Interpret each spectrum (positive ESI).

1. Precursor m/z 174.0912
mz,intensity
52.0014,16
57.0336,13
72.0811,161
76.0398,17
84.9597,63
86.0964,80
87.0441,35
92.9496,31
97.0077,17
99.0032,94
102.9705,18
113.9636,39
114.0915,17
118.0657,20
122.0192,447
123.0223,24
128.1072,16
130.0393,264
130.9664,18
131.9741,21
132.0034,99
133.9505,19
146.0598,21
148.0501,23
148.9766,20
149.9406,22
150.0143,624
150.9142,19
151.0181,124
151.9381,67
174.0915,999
Low-mass fragments fit 72.0811 C4H10N+. Elutes at 2.5 min.

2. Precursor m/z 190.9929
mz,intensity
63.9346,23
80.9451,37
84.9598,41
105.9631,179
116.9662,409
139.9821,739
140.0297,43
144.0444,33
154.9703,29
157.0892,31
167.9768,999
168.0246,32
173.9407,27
Likely inorganic or metal-containing ion. Elutes at 2.6 min.

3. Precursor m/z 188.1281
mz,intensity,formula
50.0148,28,
55.0547,79,C4H7+ (C5H11NO3 lost)
55.9350,40,
61.8944,29,
67.0544,30,
79.0544,49,C6H7+ (C3H11NO3 lost)
81.0699,40,
83.0856,165,C6H11+ (C3H7NO3 lost)
84.9595,72,
88.0214,198,
88.9525,44,
97.1012,271,C7H13+ (C2H5NO3 lost)
107.0854,322,C8H11+ (CH7NO3 lost)
111.0806,57,C7H11O+ (C2H7NO2 lost)
114.9708,41,
121.9727,41,
123.0803,73,C8H11O+ (CH7NO2 lost)
124.1121,68,C8H14N+ (CH2O2 + H2O lost)
125.0961,496,C8H13O+ (CH5NO2 lost)
135.0802,229,C9H11O+ (2 H2O + NH3 lost)
137.9871,67,
142.1230,285,C8H16NO+ (CH2O2 lost)
146.0598,59,
152.1077,37,
153.0907,243,C9H13O2+ (H2O + NH3 lost)
163.9783,33,
164.9840,44,
165.0066,40,
165.9816,116,
170.1175,999,C9H16NO2+ (H2O lost)
171.1003,44,
173.0838,224,
174.0913,261,
188.1296,46,C9H18NO3+ (precursor)
[M+H]+ of C9H17NO3; best candidate, uncertain: 9-amino-9-oxononanoic acid, NC(=O)CCCCCCCC(=O)O. Class: Fatty Acyls. Elutes at 2.6 min.
Structure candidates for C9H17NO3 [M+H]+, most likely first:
- 9-amino-9-oxononanoic acid, NC(=O)CCCCCCCC(=O)O, p=56%
- not listed, p=44%

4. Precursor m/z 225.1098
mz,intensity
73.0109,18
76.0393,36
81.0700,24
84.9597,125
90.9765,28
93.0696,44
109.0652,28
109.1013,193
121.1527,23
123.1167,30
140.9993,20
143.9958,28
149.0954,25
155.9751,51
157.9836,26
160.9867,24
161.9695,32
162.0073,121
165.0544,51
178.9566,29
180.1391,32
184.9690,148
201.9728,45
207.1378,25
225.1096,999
The ion is C10H18NaO4+. Another ion of the same compound would help confirm this. Elutes at 2.6 min.

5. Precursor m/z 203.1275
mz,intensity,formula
55.0544,38,
57.0339,190,C3H5O+ (C7H14O3 lost)
60.0448,999,
69.0700,43,C5H9+ (C5H10O4 lost)
71.0495,97,C4H7O+ (C6H12O3 lost)
79.0544,214,C6H7+ (C4H12O4 lost)
81.0700,97,C6H9+ (C4H10O4 lost)
83.0489,68,C5H7O+ (C5H12O3 lost)
84.9597,437,
85.0285,214,C4H5O2+ (C6H14O2 lost)
86.0963,61,
93.0698,170,C7H9+ (C3H10O4 lost)
93.0913,38,
97.0647,164,C6H9O+ (C4H10O3 lost)
99.0439,61,C5H7O2+ (C5H12O2 lost)
100.0244,46,
102.9704,87,
105.0698,48,C8H9+ (C2H10O4 lost)
107.0855,836,C8H11+ (C2H8O4 lost)
112.0757,39,
121.1010,234,C9H13+ (CH6O4 lost)
123.0805,63,C8H11O+ (C2H8O3 lost)
130.9919,40,
131.0859,99,C10H11+ (H8O4 lost)
139.9819,364,
145.0497,45,C6H9O4+ (C4H10 lost)
149.0959,515,C10H13O+ (3 H2O lost)
162.0073,256,
163.0025,174,
164.9102,44,
167.1071,245,C10H15O2+ (2 H2O lost)
175.9044,40,
Ion C10H19O4+, likely [M+H]+ of C10H18O4; structure open. Elutes at 2.6 min.

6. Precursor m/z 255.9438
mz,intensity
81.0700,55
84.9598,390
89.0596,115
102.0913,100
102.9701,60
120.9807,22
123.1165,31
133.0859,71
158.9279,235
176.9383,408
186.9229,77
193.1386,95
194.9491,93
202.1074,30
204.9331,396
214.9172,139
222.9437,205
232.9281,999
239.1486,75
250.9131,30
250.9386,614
Likely inorganic or metal-containing ion. Elutes at 2.6 min.

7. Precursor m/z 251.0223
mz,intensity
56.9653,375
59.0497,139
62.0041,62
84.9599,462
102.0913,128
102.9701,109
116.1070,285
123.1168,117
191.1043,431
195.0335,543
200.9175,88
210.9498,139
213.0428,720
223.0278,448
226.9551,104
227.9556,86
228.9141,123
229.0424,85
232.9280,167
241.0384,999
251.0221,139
Probably not a sample metabolite as such: calcium adduct ion, CaC10H11O5+. Elutes at 2.6 min.

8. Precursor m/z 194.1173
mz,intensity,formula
58.0656,155,C3H8N+ (C8H8O2 lost)
89.0598,28,
107.0489,22,C7H7O+ (C4H9NO lost)
135.0440,535,C8H7O2+ (C3H9N lost)
136.0475,20,
194.1174,999,C11H16NO2+ (precursor)
[M]+ of C11H16NO2; best candidate, uncertain: (4-carboxyphenyl)methyl-trimethylazanium, C[N+](C)(C)Cc1ccc(C(=O)O)cc1. Elutes at 2.6 min.
Structure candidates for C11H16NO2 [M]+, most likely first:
- (4-carboxyphenyl)methyl-trimethylazanium, C[N+](C)(C)Cc1ccc(C(=O)O)cc1, p=58%
- (3-carboxyphenyl)methyl-trimethylazanium, C[N+](C)(C)Cc1cccc(C(=O)O)c1, p=6%
- not listed, p=36%

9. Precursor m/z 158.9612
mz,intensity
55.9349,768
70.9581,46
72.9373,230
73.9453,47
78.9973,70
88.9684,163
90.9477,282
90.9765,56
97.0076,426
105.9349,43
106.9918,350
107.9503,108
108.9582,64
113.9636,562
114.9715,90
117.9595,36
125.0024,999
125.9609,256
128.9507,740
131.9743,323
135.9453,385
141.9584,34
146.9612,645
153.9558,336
Likely inorganic or metal-containing ion. Elutes at 2.6 min.

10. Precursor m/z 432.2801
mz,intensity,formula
87.0440,60,C4H7O2+
89.0597,999,C4H9O2+ (piece *CCOCCO)
133.0858,676,C6H13O3+ (piece *CCOCCOCCO)
177.1119,146,C8H17O4+ (piece *CCOCCOCCOCCO)
255.0650,52,
256.0687,99,
415.2536,135,C18H39O10+ (NH3 lost)
Likely Nonaethylene glycol, OCCOCCOCCOCCOCCOCCOCCOCCOCCO (C18H38O10, [M+NH4]+). Elutes at 2.6 min.
Structure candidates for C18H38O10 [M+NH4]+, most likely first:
- Nonaethylene glycol, OCCOCCOCCOCCOCCOCCOCCOCCOCCO, p=71%
- not listed, p=29%

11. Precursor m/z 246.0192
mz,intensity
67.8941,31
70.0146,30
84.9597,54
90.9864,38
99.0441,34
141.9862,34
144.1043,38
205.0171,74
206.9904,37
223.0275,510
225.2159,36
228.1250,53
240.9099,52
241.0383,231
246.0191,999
Likely metal adduct ion. This scan alone may not settle the call. Elutes at 2.6 min.

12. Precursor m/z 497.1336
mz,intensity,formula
58.9958,39,
76.0218,946,C2H6NS+
84.0440,46,C4H6NO+
106.8492,47,
130.0498,999,C5H8NO3+
143.0270,51,C5H7N2OS+
148.0392,654,C8H6NO2+
162.0221,188,C5H8NO3S+
172.0602,521,C7H10NO4+
179.0485,231,
189.0328,480,
229.0643,220,
245.8899,56,
247.0745,416,
275.0689,916,C10H15N2O5S+
350.1003,74,
378.1137,69,
395.6516,54,
Ion C20H25N4O9S+, likely [M+H]+ of C20H24N4O9S; structure open. Class: Carboxylic acids and derivatives. Elutes at 2.6 min.

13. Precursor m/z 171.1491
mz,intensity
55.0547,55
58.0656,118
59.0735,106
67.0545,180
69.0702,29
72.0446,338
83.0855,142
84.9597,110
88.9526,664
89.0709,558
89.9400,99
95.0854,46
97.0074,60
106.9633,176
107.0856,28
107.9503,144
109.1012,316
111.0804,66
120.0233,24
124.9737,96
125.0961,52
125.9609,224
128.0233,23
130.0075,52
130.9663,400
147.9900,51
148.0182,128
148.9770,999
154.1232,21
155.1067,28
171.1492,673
Ion C9H19N2O+, likely [M+H]+ of C9H18N2O; structure open. Some main peaks are unassigned, so the spectrum may be mixed. Elutes at 2.7 min.

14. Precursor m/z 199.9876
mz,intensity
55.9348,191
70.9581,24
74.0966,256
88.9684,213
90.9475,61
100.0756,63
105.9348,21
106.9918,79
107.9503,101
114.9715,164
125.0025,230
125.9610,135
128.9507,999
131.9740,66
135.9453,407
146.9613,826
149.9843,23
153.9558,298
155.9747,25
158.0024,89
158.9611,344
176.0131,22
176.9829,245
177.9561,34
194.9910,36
Likely inorganic or metal-containing ion. Elutes at 2.7 min.

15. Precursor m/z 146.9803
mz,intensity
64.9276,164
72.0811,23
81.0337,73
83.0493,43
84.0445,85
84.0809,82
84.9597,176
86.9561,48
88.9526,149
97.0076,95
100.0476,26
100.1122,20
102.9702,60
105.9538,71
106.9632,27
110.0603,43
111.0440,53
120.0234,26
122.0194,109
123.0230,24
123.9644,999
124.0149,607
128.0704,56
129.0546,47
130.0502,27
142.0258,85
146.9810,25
Unassigned. Elutes at 2.7 min.
